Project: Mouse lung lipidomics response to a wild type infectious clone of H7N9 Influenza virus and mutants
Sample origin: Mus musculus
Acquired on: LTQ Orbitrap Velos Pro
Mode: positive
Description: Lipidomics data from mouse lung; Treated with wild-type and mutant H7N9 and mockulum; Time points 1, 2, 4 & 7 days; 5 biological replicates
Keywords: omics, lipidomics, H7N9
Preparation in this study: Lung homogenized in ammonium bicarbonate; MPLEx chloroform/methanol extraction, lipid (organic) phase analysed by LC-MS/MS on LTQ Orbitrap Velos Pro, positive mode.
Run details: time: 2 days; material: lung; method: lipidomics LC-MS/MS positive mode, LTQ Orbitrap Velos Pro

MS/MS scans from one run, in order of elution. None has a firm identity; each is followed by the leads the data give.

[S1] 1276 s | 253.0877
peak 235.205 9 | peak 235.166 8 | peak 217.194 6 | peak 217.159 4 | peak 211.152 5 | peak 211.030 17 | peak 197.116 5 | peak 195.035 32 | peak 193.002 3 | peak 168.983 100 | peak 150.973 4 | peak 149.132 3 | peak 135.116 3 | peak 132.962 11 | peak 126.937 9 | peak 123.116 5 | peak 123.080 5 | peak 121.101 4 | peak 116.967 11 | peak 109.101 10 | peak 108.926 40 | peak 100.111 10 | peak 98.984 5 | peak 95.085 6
By mass alone: 123.116 C9H15+, 109.101 C8H13+, 95.085 C7H11+.

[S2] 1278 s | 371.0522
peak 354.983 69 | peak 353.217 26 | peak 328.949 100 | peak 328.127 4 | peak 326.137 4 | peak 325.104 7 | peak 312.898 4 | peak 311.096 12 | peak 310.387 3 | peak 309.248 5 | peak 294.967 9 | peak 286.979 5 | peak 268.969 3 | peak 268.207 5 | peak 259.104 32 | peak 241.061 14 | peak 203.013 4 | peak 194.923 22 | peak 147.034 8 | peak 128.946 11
Likely metal adduct ion. This scan alone may not settle the call.

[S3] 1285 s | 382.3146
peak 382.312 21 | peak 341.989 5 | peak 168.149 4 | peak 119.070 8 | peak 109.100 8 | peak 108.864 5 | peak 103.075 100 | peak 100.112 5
By mass alone: 119.070 C5H11O3+, 109.100 C8H13+, 100.112 C6H14N+.

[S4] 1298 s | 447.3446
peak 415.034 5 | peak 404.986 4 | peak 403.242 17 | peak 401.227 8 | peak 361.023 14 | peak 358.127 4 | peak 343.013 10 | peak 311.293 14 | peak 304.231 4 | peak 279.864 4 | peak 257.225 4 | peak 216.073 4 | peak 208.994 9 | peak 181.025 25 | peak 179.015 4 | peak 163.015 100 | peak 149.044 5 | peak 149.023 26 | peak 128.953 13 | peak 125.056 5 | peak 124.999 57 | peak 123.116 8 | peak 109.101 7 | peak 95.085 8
By mass alone: 123.116 C9H15+, 109.101 C8H13+, 95.085 C7H11+.

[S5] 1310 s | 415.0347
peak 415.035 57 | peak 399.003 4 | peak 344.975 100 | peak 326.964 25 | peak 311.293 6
Likely inorganic or metal-containing ion.

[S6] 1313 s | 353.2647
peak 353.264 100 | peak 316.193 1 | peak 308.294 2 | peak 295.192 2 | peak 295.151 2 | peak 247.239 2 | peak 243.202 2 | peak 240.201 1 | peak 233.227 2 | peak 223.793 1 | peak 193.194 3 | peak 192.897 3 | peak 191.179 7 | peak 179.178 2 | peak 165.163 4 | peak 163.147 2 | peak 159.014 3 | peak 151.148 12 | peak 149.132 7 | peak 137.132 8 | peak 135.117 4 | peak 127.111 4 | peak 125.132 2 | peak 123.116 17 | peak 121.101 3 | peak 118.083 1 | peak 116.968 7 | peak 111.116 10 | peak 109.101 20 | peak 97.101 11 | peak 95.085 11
Formula candidates: C21H37O4+ 0.25. By mass alone: 151.148 C11H19+, 149.132 C11H17+, 137.132 C10H17+, 135.117 C10H15+, 125.132 C9H17+, 123.116 C9H15+, 121.101 C9H13+, 111.116 C8H15+, 109.101 C8H13+, 97.101 C7H13+, 95.085 C7H11+.

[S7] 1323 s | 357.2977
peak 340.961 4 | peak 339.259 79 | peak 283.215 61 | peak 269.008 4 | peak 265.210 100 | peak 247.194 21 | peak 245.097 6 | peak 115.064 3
The ion is C21H41O4+. This scan alone may not settle the call. Some main peaks are unassigned, so the spectrum may be mixed.

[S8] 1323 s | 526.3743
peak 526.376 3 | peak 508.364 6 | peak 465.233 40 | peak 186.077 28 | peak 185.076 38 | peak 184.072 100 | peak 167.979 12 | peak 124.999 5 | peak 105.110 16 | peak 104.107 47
Ion formula probably C26H55NO7P+. The selected precursor is its M+2 isotope peak.

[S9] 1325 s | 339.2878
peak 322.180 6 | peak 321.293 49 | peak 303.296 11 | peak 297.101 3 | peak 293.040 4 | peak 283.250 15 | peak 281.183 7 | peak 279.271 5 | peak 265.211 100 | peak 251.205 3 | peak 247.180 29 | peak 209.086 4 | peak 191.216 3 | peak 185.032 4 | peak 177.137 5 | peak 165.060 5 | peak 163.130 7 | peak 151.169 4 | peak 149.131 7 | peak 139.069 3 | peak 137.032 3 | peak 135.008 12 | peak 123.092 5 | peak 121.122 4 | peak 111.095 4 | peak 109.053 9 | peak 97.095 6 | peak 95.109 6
Ion formula probably C21H39O3+. Some main peaks are unassigned, so the spectrum may be mixed.

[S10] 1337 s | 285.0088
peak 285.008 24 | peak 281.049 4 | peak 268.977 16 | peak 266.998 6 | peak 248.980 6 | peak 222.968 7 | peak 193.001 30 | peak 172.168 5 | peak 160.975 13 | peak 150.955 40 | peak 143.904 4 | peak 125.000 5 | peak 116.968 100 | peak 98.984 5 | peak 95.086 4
Likely inorganic or metal-containing ion.

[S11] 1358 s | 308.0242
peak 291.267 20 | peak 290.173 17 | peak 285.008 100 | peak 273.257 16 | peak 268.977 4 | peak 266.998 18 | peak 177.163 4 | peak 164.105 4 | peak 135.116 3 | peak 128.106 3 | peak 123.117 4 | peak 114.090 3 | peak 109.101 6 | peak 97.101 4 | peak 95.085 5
Likely siloxane background ion.

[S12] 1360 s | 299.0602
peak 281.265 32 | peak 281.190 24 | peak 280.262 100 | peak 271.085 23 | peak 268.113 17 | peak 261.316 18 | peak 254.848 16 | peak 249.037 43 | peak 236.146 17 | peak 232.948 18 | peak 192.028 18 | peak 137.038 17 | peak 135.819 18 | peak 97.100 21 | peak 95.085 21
By mass alone: 97.100 C7H13+, 95.085 C7H11+.

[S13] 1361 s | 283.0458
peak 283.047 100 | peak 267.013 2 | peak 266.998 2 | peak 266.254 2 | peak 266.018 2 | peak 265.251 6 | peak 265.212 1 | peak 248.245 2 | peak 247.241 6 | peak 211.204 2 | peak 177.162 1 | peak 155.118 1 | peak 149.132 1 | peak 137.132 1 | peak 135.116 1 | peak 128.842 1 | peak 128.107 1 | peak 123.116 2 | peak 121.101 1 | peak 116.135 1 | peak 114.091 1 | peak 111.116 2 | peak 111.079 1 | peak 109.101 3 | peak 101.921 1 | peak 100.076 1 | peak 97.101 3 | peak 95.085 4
By mass alone: 97.101 C7H13+, 95.085 C7H11+.

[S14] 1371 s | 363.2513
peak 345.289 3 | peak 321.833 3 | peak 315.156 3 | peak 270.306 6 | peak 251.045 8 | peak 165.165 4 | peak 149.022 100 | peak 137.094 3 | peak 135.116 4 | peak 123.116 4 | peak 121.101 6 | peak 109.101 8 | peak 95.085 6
[M+H]+ of C22H34O4; a weak lead is Diheptyl phthalate, CCCCCCCOC(=O)c1ccccc1C(=O)OCCCCCCC or something close to it.
Annotated peaks: m/z 149.022 C8H5O3+; m/z 123.116 C9H15+; m/z 121.101 C9H13+; m/z 109.101 C8H13+; m/z 95.085 C7H11+

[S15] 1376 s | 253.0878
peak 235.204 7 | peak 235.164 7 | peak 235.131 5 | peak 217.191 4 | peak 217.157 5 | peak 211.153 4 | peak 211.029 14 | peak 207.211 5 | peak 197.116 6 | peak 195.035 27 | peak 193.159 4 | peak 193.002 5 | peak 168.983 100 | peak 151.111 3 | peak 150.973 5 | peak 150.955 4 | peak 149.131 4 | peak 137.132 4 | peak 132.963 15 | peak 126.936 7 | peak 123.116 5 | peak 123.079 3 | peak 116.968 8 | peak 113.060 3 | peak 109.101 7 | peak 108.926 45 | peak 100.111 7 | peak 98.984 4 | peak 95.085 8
By mass alone: 109.101 C8H13+, 95.085 C7H11+.

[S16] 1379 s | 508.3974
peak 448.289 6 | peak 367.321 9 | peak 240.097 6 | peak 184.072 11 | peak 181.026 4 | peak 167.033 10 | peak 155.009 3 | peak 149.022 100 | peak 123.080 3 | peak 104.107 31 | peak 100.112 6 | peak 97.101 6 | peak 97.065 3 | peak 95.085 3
Ion formula probably C30H54NO5+. This scan alone may not settle the call.
Annotated peaks: m/z 367.321 C23H43O3+; m/z 184.072 C9H12O4+•; m/z 167.033 C8H7O4+; m/z 149.022 C8H5O3+; m/z 104.107 C5H14NO+; m/z 100.112 C6H14N+; m/z 97.101 C7H13+
